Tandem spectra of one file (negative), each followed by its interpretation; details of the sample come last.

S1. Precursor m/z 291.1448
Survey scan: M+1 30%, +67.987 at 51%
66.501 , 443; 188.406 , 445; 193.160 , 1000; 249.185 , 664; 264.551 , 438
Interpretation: Ion formula probably C13H23O7-. Another ion of the same compound would help confirm this. Much of the strong signal is not assigned to this ion. tR 13.0 min. Collision energy 30.

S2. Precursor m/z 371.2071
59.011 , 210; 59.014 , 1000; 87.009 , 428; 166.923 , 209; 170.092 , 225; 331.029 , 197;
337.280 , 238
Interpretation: Ion formula probably C19H31O7-. (p = 0.73) The spectrum may be mixed. tR 13.0 min. Collision energy 30.
Annotated peaks: m/z 59.014 C2H3O2- | m/z 87.009 C3H3O3-

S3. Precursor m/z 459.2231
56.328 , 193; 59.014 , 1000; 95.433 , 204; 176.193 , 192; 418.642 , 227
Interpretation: Ion formula probably C22H35O10-. This scan alone may not settle the call. (p = 0.71) The spectrum may be mixed. tR 13.1 min. Collision energy 30.
Annotated peaks: m/z 59.014 C2H3O2-

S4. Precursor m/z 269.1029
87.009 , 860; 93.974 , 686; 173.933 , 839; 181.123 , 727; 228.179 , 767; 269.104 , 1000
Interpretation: Ion formula probably C13H17O6-. The spectrum may be mixed. tR 13.1 min. Collision energy 30.

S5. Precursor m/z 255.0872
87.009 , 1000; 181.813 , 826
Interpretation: Ion formula C12H15O6-; adduct and structure open. This scan alone may not settle the call. (p = 0.92) The spectrum may be mixed. tR 13.1 min. Collision energy 30.
Annotated peaks: m/z 87.009 C3H3O3-

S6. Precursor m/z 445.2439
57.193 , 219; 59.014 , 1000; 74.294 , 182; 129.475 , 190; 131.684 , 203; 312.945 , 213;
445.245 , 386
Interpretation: Ion formula probably C22H37O9-. This scan alone may not settle the call. The spectrum may be mixed. tR 13.1 min. Collision energy 30.

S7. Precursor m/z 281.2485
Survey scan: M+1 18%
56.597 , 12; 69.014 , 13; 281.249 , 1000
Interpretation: Ion formula probably C18H33O2-. This scan alone may not settle the call. tR 13.1 min. Collision energy 30.

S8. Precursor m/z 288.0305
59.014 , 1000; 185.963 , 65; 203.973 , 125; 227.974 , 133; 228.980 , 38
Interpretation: Formula candidates: C11H12Cl2N3O2- (score 0.64, explains 67%). If right, neutral C11H13Cl2N3O2, [M-H]-. Assuming C11H12Cl2N3O2-: peaks explained: 227.974 C8H4Cl2N3O-, 203.973 C6H4Cl2N3O-, 185.963 C6H2Cl2N3-, 59.014 C2H3O2-. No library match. The spectrum may be mixed. tR 13.1 min. Collision energy 30.

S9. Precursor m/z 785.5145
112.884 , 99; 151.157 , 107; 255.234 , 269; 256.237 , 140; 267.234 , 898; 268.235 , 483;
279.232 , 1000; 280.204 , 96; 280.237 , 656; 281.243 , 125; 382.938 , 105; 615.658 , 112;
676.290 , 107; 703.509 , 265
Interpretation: Likely the lipid PS 36:3 (C42H76NO10P, [M-H]-). The selected precursor is its M+1 isotope peak. (p = 0.89) The spectrum may be mixed. tR 13.1 min. Collision energy 30.

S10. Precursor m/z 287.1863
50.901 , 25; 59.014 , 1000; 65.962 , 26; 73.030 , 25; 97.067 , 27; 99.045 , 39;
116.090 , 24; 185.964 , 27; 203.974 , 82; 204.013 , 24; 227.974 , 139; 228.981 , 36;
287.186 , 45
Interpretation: Ion formula probably C15H27O5-. Another ion of the same compound would help confirm this. (p = 0.85) The spectrum may be mixed. tR 13.1 min. Collision energy 30.
Annotated peaks: m/z 59.014 C2H3O2- | m/z 287.186 precursor

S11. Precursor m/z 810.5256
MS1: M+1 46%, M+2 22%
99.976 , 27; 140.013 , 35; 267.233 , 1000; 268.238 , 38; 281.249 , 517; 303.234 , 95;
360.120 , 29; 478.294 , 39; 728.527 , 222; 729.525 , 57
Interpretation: No confident formula. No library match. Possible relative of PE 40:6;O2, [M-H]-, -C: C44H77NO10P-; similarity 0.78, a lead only. tR 13.1 min. Collision energy 30.

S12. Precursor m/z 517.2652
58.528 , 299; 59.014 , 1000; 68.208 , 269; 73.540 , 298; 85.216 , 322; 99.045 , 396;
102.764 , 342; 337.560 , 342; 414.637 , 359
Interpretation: Ion formula probably C25H41O11-. Much of the strong signal is not assigned to this ion. The spectrum may be mixed. tR 13.0 min. Collision energy 30.

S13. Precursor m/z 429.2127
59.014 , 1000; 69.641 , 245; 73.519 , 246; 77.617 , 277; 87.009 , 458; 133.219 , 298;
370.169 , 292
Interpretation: Ion formula C21H33O9-; adduct and structure open. This scan alone may not settle the call. (p = 0.93) The spectrum may be mixed. tR 13.0 min. Collision energy 30.
Annotated peaks: m/z 59.014 C2H3O2- | m/z 87.009 C3H3O3-

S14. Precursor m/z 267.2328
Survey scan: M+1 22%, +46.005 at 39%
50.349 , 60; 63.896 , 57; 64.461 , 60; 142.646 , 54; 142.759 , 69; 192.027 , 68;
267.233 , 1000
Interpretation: Ion formula probably C17H31O2-. This scan alone may not settle the call. tR 13.1 min. Collision energy 30.

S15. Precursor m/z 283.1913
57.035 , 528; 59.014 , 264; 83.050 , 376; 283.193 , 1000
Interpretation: Likely formula C16H28O4 ([M-H]-, ion C16H27O4-). (p = 0.87) The spectrum may be mixed. tR 13.1 min. Collision energy 30.
Annotated peaks: m/z 57.035 C3H5O- | m/z 59.014 C2H3O2- | m/z 83.050 C5H7O- | m/z 283.193 precursor

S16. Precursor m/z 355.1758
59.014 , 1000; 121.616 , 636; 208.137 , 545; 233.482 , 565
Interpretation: Ion formula probably C18H27O7-. This scan alone may not settle the call. The spectrum may be mixed. tR 13.0 min. Collision energy 30.

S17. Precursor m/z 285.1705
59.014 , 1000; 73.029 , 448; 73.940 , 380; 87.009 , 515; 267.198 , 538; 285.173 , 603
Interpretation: Ion formula probably C15H25O5-. (p = 0.85) The spectrum may be mixed. tR 13.0 min. Collision energy 30.
Annotated peaks: m/z 59.014 C2H3O2- | m/z 73.029 C3H5O2- | m/z 87.009 C3H3O3- | m/z 285.173 precursor

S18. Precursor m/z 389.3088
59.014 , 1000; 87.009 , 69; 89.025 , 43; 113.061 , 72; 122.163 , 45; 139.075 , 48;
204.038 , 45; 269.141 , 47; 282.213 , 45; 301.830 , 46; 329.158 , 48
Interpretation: Formula candidates: C22H45O3S- (score 0.37, explains 39%). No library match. The spectrum may be mixed. tR 13.1 min. Collision energy 30.

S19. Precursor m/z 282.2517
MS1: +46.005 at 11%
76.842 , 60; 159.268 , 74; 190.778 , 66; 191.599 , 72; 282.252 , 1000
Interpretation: Ion formula probably C18H33O2-. The selected precursor is its M+1 isotope peak. tR 13.1 min. Collision energy 30.

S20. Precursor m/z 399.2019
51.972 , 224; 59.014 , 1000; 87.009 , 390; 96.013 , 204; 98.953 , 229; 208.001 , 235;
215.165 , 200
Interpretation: Ion formula probably C20H31O8-. (p = 0.80) The spectrum may be mixed. tR 13.1 min. Collision energy 30.
Annotated peaks: m/z 59.014 C2H3O2- | m/z 87.009 C3H3O3- | m/z 215.165 C12H23O3-

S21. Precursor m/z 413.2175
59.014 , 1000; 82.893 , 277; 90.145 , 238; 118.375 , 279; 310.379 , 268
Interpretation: Ion formula probably C21H33O8-. Much of the strong signal is not assigned to this ion. The spectrum may be mixed. tR 13.0 min. Collision energy 30.

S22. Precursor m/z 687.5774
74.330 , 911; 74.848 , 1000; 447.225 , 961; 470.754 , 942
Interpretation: Ion formula probably C40H79O8-. This scan alone may not settle the call. Much of the strong signal is not assigned to this ion. tR 13.1 min. Collision energy 30.

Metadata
Organism: Caenorhabditis elegans
Instrument: Thermo Orbitrap ID-X Tribrid
Study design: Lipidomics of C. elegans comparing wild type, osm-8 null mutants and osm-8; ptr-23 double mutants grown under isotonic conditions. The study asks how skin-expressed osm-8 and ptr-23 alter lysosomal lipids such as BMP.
Medium: NGM plates with OP50, 51 mM NaCl
Method: negative mode lipidomics, C18
Genotype: osm-8(dr170) mutant
Material: whole worms (day 1 adults)
Time: day 1 adult
Dataset: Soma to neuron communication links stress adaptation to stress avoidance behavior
